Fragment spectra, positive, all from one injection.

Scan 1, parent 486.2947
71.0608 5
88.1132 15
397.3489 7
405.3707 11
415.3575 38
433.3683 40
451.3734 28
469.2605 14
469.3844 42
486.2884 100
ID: Fragments with one fitting formula: 71.0608 C3H7N2+. Observed at 1.0 min.

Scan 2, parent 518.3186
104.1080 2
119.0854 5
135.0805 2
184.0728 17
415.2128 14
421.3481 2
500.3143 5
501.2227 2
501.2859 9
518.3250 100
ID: Fragments with one fitting formula: 119.0854 C9H11+, 104.1080 C5H14NO+. Observed at 1.0 min.

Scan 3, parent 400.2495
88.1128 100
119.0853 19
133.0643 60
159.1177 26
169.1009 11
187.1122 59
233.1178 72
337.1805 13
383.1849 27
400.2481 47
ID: Formula candidates: C24H34NO4+ 0.66. The first would be C24H33NO4 as [M+H]+. If C24H34NO4+: fragment formulas: 337.1805 C22H25O3+, 233.1178 C14H17O3+, 187.1122 C13H15O+, 169.1009 C13H13+, 159.1177 C12H15+, 133.0643 C9H9O+, 119.0853 C9H11+, 88.1128 C5H14N+. Observed at 1.0 min.

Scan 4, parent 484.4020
88.1124 67
327.2050 5
331.2651 4
387.3224 5
389.3395 12 C26H45O2+ (loss of C2H9NO3)
403.3599 51
413.3410 46 C28H45O2+ (loss of H9NO3)
431.3502 100 C28H47O3+ (loss of 2 H2O + NH3)
449.3622 70 C28H49O4+ (loss of H2O + NH3)
467.3737 86 C28H51O5+ (loss of NH3)
ID: Ion formula probably C28H54NO5+. Observed at 0.9 min.

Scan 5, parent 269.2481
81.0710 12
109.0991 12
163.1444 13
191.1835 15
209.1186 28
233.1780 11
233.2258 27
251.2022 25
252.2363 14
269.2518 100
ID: Precursor loses 2 H2O to 233.2258. Observed at 1.1 min.

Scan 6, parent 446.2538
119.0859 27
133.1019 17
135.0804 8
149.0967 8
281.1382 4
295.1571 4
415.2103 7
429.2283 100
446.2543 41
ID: Precursor loses NH3 to 429.2283. Formula candidates: C25H36NO6+ 0.78. The first would be C25H32O6 as [M+NH4]+. If C25H36NO6+: fragments: 429.2283 C25H33O6+, 415.2103 C24H31O6+, 281.1382 C15H21O5+, 149.0967 C10H13O+, 135.0804 C9H11O+, 133.1019 C10H13+, 119.0859 C9H11+. Observed at 0.9 min.

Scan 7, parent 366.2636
88.1129 100 C5H14N+
265.1498 6
366.2659 34 C21H36NO4+ (precursor)
ID: Ion formula probably C21H36NO4+. Observed at 1.0 min.
Structure candidates for C21H35NO4 [M+H]+, most likely first: CCCCCCCCCCCCNC(Cc1ccc(O)c(O)c1)C(=O)O: 5% | not listed: 95%

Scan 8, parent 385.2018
133.0643 100 C9H9O+
251.1267 61 C14H19O4+
385.2021 16 C23H29O5+ (precursor)
ID: Likely formula C23H28O5 ([M+H]+, ion C23H29O5+). Observed at 0.9 min.

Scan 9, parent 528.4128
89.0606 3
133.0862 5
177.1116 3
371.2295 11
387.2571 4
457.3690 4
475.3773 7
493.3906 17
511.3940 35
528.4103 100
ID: Fragments with one fitting formula: 133.0862 C6H13O3+, 89.0606 C4H9O2+. Often a marker: 133.0862 (polyethylene glycol unit); isomers are possible. Observed at 1.1 min.

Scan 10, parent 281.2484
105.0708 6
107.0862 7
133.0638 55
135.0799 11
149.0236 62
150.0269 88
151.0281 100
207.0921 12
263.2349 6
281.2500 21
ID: Fragments with one fitting formula: 107.0862 C8H11+. Observed at 1.0 min.

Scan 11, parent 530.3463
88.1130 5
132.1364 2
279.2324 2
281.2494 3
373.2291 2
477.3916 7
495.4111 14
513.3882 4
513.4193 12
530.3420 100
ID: Fragments with one fitting formula: 88.1130 C5H14N+. Observed at 1.0 min.

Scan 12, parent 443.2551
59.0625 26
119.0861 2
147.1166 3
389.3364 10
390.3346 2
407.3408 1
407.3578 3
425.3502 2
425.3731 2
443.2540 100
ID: Fragments with one fitting formula: 147.1166 C11H15+, 119.0861 C9H11+. Observed at 1.0 min.

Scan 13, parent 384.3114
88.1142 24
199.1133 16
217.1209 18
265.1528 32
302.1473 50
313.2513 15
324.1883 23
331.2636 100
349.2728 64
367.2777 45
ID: Composition C22H42NO4+; not identified further. Observed at 1.1 min.

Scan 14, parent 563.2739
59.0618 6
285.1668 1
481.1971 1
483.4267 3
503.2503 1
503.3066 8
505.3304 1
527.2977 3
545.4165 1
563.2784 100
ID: Precursor loses HCl to 527.2977, C2H4O2 to 503.2503. Observed at 1.1 min.

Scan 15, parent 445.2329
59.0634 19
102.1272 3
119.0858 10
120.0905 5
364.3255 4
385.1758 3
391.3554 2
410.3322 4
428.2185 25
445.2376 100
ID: Fragments with one fitting formula: 119.0858 C9H11+, 102.1272 C6H16N+. Observed at 1.0 min.

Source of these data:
Species: Homo sapiens
Study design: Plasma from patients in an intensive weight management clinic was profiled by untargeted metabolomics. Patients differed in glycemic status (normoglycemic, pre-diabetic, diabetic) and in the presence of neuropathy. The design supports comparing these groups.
Run details: material: plasma; clinical group: Diabetic; neuropathy: no neuropathy; method: reversed-phase LC-MS QTOF positive mode
Data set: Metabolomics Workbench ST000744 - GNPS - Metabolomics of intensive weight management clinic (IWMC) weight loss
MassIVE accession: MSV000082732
